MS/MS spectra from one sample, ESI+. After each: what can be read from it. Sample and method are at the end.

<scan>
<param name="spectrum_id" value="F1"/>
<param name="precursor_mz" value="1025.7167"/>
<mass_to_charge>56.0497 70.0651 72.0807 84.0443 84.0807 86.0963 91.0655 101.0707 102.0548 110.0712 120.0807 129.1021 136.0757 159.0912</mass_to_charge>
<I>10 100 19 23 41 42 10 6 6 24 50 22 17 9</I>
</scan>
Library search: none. No formula scored well. Fragments with one fitting formula: 159.0912 C10H11N2+, 136.0757 C8H10NO+, 110.0712 C5H8N3+, 102.0548 C4H8NO2+, 101.0707 C4H9N2O+, 86.0963 C5H12N+, 84.0807 C5H10N+, 84.0443 C4H6NO+, 72.0807 C4H10N+, 70.0651 C4H8N+, 56.0497 C3H6N+. Possible markers: 136.0757 (tyrosine immonium), 110.0712 (histidine immonium), 86.0963 (leucine or isoleucine immonium). Observed at 318 s.

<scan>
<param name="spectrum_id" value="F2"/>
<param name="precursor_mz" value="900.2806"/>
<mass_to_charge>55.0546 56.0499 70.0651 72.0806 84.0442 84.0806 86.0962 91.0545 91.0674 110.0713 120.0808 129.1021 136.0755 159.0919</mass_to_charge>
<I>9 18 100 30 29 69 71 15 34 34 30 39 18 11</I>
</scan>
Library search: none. No formula scored well. Fragments with one fitting formula: 159.0919 C10H11N2+, 136.0755 C8H10NO+, 110.0713 C5H8N3+, 91.0545 C7H7+, 86.0962 C5H12N+, 84.0806 C5H10N+, 84.0442 C4H6NO+, 72.0806 C4H10N+, 70.0651 C4H8N+, 56.0499 C3H6N+, 55.0546 C4H7+. Possible markers: 136.0755 (tyrosine immonium), 110.0713 (histidine immonium), 91.0545 (benzyl or tropylium). Observed at 318 s.

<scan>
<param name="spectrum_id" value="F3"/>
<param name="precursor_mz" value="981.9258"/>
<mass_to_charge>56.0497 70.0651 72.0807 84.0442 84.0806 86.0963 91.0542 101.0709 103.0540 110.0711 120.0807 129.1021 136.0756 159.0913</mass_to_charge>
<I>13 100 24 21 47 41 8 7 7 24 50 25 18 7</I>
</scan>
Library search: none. No formula scored well. Fragments with one fitting formula: 159.0913 C10H11N2+, 136.0756 C8H10NO+, 110.0711 C5H8N3+, 103.0540 C8H7+, 101.0709 C4H9N2O+, 91.0542 C7H7+, 86.0963 C5H12N+, 84.0806 C5H10N+, 84.0442 C4H6NO+, 72.0807 C4H10N+, 70.0651 C4H8N+, 56.0497 C3H6N+. Possible markers: 136.0756 (tyrosine immonium), 110.0711 (histidine immonium), 86.0963 (leucine or isoleucine immonium). Observed at 318 s.

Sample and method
Organism or sample type: Mus musculus
Instrument: Q Exactive
Study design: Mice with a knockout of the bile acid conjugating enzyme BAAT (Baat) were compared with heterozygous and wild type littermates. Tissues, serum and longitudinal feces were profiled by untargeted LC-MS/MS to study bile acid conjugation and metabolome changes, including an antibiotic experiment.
Material: feces
Extract: 70% methanol
Genotype: Baat knockout
Title: BAAT knockout mouse metabolome
